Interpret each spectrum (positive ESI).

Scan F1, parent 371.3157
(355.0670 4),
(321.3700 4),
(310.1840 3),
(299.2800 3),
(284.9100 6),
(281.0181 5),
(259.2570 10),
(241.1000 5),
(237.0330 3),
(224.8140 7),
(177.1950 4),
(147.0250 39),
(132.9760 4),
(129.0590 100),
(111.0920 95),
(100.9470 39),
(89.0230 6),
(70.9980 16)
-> Ion formula C22H43O4+; adduct and structure open. This scan alone may not settle the call. Much of the strong signal is not assigned to this ion. RT 13.3 min.

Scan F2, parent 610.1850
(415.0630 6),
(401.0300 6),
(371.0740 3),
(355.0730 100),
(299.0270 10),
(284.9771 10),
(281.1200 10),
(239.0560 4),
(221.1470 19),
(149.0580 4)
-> Likely siloxane background ion. This scan alone may not settle the call. RT 13.4 min.

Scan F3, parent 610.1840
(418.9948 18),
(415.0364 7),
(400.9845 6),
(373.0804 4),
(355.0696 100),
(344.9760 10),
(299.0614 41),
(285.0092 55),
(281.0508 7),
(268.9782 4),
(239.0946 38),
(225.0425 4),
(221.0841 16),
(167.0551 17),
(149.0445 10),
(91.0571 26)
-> Likely siloxane background ion. RT 13.3 min.

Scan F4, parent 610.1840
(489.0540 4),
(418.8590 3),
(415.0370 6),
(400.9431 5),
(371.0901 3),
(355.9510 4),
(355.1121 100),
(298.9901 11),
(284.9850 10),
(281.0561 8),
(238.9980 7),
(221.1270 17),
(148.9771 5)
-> Likely siloxane background ion. This scan alone may not settle the call. RT 13.3 min.

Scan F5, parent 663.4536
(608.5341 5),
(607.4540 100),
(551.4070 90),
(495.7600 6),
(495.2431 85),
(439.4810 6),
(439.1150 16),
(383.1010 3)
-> Ion formula C42H64O4P+; adduct and structure open. This scan alone may not settle the call. Much of the strong signal is not assigned to this ion. RT 13.3 min.

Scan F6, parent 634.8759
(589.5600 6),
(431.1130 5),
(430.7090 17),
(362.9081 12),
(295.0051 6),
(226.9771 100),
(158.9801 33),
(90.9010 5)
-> Likely inorganic or metal-containing ion. RT 13.3 min.

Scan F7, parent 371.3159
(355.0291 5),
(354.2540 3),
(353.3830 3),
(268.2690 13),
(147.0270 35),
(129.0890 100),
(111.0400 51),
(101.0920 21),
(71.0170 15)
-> Ion formula C22H43O4+; adduct and structure open. This scan alone may not settle the call. Much of the strong signal is not assigned to this ion. RT 13.4 min.

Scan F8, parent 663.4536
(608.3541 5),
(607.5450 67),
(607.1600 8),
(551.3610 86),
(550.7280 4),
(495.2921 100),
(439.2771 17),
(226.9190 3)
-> Ion formula C42H64O4P+; adduct and structure open. This scan alone may not settle the call. RT 13.4 min.

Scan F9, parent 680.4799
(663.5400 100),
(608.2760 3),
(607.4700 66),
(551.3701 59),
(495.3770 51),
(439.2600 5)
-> Ion formula C42H67NO4P+; adduct and structure open. Another ion of the same compound would help confirm this. RT 13.3 min.

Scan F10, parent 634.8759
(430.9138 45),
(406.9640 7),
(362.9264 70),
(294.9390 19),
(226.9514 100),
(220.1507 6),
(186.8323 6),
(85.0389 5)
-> Likely inorganic or metal-containing ion. RT 13.3 min.

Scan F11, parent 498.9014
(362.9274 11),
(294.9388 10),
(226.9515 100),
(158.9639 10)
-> Likely inorganic or metal-containing ion. RT 13.4 min.

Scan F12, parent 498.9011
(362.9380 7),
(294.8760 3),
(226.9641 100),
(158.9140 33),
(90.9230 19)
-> Likely inorganic or metal-containing ion. RT 13.3 min.

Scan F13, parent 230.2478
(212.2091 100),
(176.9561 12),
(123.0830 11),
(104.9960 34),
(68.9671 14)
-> Ion formula probably C14H32NO+. RT 13.4 min.

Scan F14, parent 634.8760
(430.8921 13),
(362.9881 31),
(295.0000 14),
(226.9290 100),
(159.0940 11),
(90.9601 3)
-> Likely inorganic or metal-containing ion. This scan alone may not settle the call. RT 13.4 min.

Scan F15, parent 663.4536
(551.3275 33) <C34H48O4P+>,
(495.2652 100) <C30H40O4P+>,
(439.2030 29) <C26H32O4P+>,
(375.3799 4),
(256.7857 3),
(232.0409 4),
(220.0289 4),
(147.1235 4),
(147.1166 7) <C11H15+>,
(147.1094 11),
(147.1019 8),
(147.0945 4),
(142.0685 3),
(97.9014 3),
(97.8977 3)
-> [M+H]+ of C42H63O4P; probably Tris(2,4-di-tert-butylphenyl)phosphate, CC(C)(C)c1ccc(OP(=O)(Oc2ccc(C(C)(C)C)cc2C(C)(C)C)Oc2ccc(C(C)(C)C)cc2C(C)(C)C)c(C(C)(C)C)c1 or a near isomer. RT 13.4 min.
Structure candidates for C42H63O4P [M+H]+, most likely first: Tris(2,4-di-tert-butylphenyl)phosphate, CC(C)(C)c1ccc(OP(=O)(Oc2ccc(C(C)(C)C)cc2C(C)(C)C)Oc2ccc(C(C)(C)C)cc2C(C)(C)C)c(C(C)(C)C)c1, p=0.48; tris(3,5-ditert-butylphenyl) phosphate, CC(C)(C)c1cc(OP(=O)(Oc2cc(C(C)(C)C)cc(C(C)(C)C)c2)Oc2cc(C(C)(C)C)cc(C(C)(C)C)c2)cc(C(C)(C)C)c1, p=0.04; none of these, p=0.48

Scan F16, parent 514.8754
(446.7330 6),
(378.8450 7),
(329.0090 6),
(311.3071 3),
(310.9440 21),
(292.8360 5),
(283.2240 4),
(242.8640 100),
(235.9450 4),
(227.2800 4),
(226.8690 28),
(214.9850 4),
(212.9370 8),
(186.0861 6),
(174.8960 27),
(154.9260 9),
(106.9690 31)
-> Likely inorganic or metal-containing ion. RT 13.4 min.

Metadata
Organism: Komagataella phaffii
Acquired on: Orbitrap ID-X
Preparation in this study: Reverse phase Acquity HSS T3 column (2.1x150 mm, 1.8 um), ACN/water and IPA/ACN with ammonium formate and formic acid, 23 min gradient; Orbitrap ID-X, positive mode, MSn with ion trap MS3.
Method: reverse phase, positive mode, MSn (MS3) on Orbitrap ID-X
Material: yeast cells
Project: Komagataella phaffii lipids RP IDX
